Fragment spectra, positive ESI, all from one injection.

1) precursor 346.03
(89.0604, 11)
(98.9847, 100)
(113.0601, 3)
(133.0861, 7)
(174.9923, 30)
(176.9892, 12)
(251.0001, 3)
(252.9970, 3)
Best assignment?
By mass alone: 89.0604 C4H9O2+. No formula scored well. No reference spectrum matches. Retention 17.8 min.

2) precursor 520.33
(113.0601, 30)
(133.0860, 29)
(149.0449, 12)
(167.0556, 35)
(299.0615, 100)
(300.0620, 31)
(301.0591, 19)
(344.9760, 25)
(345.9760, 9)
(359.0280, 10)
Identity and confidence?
Likely siloxane background ion. Retention 17.4 min.

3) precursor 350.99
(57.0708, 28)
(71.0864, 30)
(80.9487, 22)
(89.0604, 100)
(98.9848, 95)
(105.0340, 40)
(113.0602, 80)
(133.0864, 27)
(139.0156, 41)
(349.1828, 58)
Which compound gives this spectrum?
By mass alone: 113.0602 C6H9O2+, 89.0604 C4H9O2+, 71.0864 C5H11+. Often a marker: 89.0604 (polyethylene glycol unit); isomers are possible. No formula scored well. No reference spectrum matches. Retention 17.5 min.

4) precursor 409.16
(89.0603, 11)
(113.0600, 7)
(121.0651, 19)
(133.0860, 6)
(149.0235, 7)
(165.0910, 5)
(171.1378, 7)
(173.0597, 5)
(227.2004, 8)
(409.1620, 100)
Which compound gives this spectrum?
By mass alone: 121.0651 C8H9O+, 113.0600 C6H9O2+, 89.0603 C4H9O2+. Often a marker: 89.0603 (polyethylene glycol unit); isomers are possible. No formula scored well. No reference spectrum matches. Retention 17.5 min.

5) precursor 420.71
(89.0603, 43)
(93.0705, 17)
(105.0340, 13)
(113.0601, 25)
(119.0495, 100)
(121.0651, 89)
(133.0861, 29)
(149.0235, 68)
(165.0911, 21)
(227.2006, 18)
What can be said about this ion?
By mass alone: 121.0651 C8H9O+, 113.0601 C6H9O2+, 93.0705 C7H9+, 89.0603 C4H9O2+. Often a marker: 89.0603 (polyethylene glycol unit); isomers are possible. No formula scored well. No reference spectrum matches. Retention 17.6 min.

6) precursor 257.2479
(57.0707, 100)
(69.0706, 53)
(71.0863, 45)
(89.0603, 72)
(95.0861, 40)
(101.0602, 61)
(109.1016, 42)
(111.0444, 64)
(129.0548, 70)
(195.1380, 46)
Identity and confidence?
By mass alone: 101.0602 C5H9O2+, 89.0603 C4H9O2+, 71.0863 C5H11+, 69.0706 C5H9+. Often a marker: 89.0603 (polyethylene glycol unit); isomers are possible. No formula scored well. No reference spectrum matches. Retention 17.5 min.

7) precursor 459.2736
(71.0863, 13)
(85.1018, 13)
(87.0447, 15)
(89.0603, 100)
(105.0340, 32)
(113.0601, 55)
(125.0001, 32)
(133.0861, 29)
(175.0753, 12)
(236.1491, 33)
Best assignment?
By mass alone: 113.0601 C6H9O2+, 89.0603 C4H9O2+, 87.0447 C4H7O2+, 85.1018 C6H13+, 71.0863 C5H11+. Often a marker: 89.0603 (polyethylene glycol unit); isomers are possible. No formula scored well. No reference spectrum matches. Retention 17.6 min.

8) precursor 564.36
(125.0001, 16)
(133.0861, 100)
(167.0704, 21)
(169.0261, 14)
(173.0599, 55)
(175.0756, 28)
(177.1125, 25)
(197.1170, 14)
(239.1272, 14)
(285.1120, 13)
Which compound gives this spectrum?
No formula scored well. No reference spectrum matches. Retention 17.4 min.

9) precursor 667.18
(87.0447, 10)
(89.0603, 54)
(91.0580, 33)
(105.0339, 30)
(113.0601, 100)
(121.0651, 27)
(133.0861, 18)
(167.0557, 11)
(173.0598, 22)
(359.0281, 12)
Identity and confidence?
By mass alone: 121.0651 C8H9O+, 113.0601 C6H9O2+, 89.0603 C4H9O2+, 87.0447 C4H7O2+. Often a marker: 89.0603 (polyethylene glycol unit); isomers are possible. No formula scored well. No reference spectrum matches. Retention 17.5 min.

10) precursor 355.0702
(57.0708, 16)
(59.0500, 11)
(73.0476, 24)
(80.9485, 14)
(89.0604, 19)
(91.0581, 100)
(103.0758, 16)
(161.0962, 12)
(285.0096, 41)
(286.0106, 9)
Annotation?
Likely siloxane background ion. Retention 17.5 min.

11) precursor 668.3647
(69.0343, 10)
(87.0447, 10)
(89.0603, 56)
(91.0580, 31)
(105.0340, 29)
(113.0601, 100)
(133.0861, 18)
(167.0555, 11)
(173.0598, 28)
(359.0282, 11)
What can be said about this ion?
By mass alone: 113.0601 C6H9O2+, 89.0603 C4H9O2+, 87.0447 C4H7O2+, 69.0343 C4H5O+. Often a marker: 89.0603 (polyethylene glycol unit); isomers are possible. No formula scored well. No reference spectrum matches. Retention 17.4 min.

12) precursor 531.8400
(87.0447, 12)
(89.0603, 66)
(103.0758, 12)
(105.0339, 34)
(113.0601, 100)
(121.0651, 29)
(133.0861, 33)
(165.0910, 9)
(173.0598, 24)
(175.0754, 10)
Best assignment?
By mass alone: 121.0651 C8H9O+, 113.0601 C6H9O2+, 103.0758 C5H11O2+, 89.0603 C4H9O2+, 87.0447 C4H7O2+. Often a marker: 89.0603 (polyethylene glycol unit); isomers are possible. No formula scored well. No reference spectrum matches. Retention 17.7 min.

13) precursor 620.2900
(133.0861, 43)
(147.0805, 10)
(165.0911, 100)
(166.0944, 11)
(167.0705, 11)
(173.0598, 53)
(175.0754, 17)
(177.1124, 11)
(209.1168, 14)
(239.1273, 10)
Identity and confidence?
No formula scored well. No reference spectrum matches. Retention 17.4 min.

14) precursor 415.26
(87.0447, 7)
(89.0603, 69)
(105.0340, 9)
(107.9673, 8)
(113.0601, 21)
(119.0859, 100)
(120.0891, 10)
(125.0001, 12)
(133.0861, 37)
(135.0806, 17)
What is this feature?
By mass alone: 119.0859 C9H11+, 113.0601 C6H9O2+, 89.0603 C4H9O2+, 87.0447 C4H7O2+. Often a marker: 89.0603 (polyethylene glycol unit); isomers are possible. No formula scored well. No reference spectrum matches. Retention 17.5 min.

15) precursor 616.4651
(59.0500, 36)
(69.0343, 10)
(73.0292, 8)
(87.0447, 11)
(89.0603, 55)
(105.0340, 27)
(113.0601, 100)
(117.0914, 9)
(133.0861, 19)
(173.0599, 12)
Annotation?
By mass alone: 113.0601 C6H9O2+, 89.0603 C4H9O2+, 87.0447 C4H7O2+, 69.0343 C4H5O+, 59.0500 C3H7O+. Often a marker: 89.0603 (polyethylene glycol unit); isomers are possible. No formula scored well. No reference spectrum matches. Retention 17.6 min.

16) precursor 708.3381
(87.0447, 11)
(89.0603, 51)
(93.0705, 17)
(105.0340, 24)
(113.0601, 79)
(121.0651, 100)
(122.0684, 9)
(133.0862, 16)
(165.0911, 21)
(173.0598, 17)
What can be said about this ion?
By mass alone: 121.0651 C8H9O+, 113.0601 C6H9O2+, 93.0705 C7H9+, 89.0603 C4H9O2+, 87.0447 C4H7O2+. Often a marker: 89.0603 (polyethylene glycol unit); isomers are possible. No formula scored well. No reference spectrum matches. Retention 17.6 min.

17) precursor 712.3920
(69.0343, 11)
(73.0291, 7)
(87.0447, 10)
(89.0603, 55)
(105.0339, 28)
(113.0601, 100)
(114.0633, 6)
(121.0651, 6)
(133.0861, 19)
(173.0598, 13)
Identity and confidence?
By mass alone: 113.0601 C6H9O2+, 89.0603 C4H9O2+, 87.0447 C4H7O2+, 73.0291 C3H5O2+, 69.0343 C4H5O+. Often a marker: 89.0603 (polyethylene glycol unit); isomers are possible. No formula scored well. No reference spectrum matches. Retention 17.6 min.

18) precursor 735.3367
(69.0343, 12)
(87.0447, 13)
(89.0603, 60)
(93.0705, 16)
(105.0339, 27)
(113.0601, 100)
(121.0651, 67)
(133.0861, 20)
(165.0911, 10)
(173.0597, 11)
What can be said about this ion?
By mass alone: 121.0651 C8H9O+, 113.0601 C6H9O2+, 93.0705 C7H9+, 89.0603 C4H9O2+, 87.0447 C4H7O2+. Often a marker: 89.0603 (polyethylene glycol unit); isomers are possible. No formula scored well. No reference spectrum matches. Retention 17.5 min.

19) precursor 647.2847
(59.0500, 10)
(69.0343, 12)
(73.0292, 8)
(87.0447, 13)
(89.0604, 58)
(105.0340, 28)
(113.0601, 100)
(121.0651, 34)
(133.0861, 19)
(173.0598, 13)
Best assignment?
By mass alone: 121.0651 C8H9O+, 113.0601 C6H9O2+, 89.0604 C4H9O2+, 87.0447 C4H7O2+, 69.0343 C4H5O+. Often a marker: 89.0604 (polyethylene glycol unit); isomers are possible. No formula scored well. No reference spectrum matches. Retention 17.5 min.

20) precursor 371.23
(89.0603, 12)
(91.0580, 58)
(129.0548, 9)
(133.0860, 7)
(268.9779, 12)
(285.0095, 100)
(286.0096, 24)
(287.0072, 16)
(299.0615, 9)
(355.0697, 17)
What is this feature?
Likely siloxane background ion. Retention 17.5 min.

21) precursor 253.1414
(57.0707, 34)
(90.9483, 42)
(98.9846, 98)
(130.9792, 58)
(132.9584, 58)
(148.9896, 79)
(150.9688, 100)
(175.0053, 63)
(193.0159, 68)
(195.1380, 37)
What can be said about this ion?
By mass alone: 57.0707 C4H9+. No formula scored well. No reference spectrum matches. Retention 17.6 min.

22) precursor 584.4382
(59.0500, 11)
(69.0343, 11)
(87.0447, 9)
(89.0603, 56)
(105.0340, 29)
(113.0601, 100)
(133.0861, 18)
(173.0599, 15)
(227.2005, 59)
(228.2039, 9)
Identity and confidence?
By mass alone: 113.0601 C6H9O2+, 89.0603 C4H9O2+, 87.0447 C4H7O2+, 69.0343 C4H5O+, 59.0500 C3H7O+. Often a marker: 89.0603 (polyethylene glycol unit); isomers are possible. No formula scored well. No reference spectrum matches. Retention 17.5 min.

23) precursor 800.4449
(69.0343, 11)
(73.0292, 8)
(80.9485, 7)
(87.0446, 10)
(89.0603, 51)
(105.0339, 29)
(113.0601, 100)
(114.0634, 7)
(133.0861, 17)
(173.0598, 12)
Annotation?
By mass alone: 113.0601 C6H9O2+, 89.0603 C4H9O2+, 87.0446 C4H7O2+, 73.0292 C3H5O2+, 69.0343 C4H5O+. Often a marker: 89.0603 (polyethylene glycol unit); isomers are possible. No formula scored well. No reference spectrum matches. Retention 17.5 min.

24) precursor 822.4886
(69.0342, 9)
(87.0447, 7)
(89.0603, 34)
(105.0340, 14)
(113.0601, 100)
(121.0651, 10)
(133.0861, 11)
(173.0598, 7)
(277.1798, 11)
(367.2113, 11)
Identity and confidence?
By mass alone: 121.0651 C8H9O+, 113.0601 C6H9O2+, 89.0603 C4H9O2+, 87.0447 C4H7O2+, 69.0342 C4H5O+. Often a marker: 89.0603 (polyethylene glycol unit); isomers are possible. No formula scored well. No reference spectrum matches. Retention 17.7 min.

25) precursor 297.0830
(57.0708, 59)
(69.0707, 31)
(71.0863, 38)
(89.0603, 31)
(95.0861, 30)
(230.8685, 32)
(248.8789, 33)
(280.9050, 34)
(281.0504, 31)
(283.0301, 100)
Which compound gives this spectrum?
By mass alone: 95.0861 C7H11+, 89.0603 C4H9O2+, 71.0863 C5H11+, 69.0707 C5H9+. Often a marker: 89.0603 (polyethylene glycol unit); isomers are possible. No formula scored well. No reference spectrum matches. Retention 17.5 min.

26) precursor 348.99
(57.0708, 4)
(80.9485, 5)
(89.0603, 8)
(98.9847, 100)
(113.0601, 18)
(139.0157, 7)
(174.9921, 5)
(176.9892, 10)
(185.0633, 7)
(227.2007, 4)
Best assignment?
By mass alone: 113.0601 C6H9O2+, 89.0603 C4H9O2+. No formula scored well. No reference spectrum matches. Retention 17.7 min.

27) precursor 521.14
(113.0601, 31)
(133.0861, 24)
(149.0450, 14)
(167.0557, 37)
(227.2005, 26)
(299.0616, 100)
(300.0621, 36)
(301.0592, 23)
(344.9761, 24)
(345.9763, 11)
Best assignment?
Likely siloxane background ion. Retention 17.7 min.

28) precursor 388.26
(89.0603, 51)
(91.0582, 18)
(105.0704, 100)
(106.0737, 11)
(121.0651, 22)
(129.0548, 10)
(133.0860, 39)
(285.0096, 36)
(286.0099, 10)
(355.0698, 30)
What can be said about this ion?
By mass alone: 129.0548 C6H9O3+, 121.0651 C8H9O+, 105.0704 C8H9+, 89.0603 C4H9O2+. Often a marker: 89.0603 (polyethylene glycol unit); isomers are possible. No formula scored well. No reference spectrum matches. Retention 17.7 min.

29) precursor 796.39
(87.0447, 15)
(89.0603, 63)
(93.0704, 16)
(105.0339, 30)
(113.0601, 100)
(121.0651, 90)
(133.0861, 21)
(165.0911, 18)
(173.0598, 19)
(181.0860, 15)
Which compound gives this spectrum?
By mass alone: 121.0651 C8H9O+, 113.0601 C6H9O2+, 93.0704 C7H9+, 89.0603 C4H9O2+, 87.0447 C4H7O2+. Often a marker: 89.0603 (polyethylene glycol unit); isomers are possible. No formula scored well. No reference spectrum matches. Retention 17.7 min.

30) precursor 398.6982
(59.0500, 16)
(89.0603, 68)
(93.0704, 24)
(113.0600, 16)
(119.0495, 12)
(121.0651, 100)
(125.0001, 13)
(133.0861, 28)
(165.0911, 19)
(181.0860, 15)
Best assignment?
By mass alone: 121.0651 C8H9O+, 113.0600 C6H9O2+, 93.0704 C7H9+, 89.0603 C4H9O2+, 59.0500 C3H7O+. Often a marker: 89.0603 (polyethylene glycol unit); isomers are possible. No formula scored well. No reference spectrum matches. Retention 17.4 min.

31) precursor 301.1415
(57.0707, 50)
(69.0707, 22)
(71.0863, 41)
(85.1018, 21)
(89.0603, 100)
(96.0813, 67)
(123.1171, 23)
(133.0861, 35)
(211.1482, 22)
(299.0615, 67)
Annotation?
By mass alone: 123.1171 C9H15+, 96.0813 C6H10N+, 89.0603 C4H9O2+, 71.0863 C5H11+, 69.0707 C5H9+. Often a marker: 89.0603 (polyethylene glycol unit); isomers are possible. No formula scored well. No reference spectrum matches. Retention 17.4 min.

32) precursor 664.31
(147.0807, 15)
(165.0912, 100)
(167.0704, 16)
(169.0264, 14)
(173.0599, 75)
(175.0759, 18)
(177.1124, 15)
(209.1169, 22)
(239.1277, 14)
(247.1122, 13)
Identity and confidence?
No formula scored well. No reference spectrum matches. Retention 17.8 min.

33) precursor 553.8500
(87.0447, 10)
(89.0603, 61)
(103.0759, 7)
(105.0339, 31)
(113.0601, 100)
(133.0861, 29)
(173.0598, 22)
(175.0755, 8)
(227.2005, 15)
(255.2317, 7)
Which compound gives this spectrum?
By mass alone: 113.0601 C6H9O2+, 103.0759 C5H11O2+, 89.0603 C4H9O2+, 87.0447 C4H7O2+. Often a marker: 89.0603 (polyethylene glycol unit); isomers are possible. No formula scored well. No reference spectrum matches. Retention 17.6 min.

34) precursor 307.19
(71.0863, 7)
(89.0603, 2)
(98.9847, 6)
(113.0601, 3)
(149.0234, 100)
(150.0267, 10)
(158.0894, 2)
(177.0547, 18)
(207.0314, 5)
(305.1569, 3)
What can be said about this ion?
By mass alone: 71.0863 C5H11+. No formula scored well. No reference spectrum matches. Retention 17.6 min.

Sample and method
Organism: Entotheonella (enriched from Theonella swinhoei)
Acquired on: Q Exactive
Study design: Extracts of the marine sponge Theonella swinhoei (yellow chemotype) were compared with extracts of Entotheonella-enriched cell fractions obtained by differential centrifugation. The aim was to show which sponge natural products are associated with the Entotheonella symbiont.
Dataset: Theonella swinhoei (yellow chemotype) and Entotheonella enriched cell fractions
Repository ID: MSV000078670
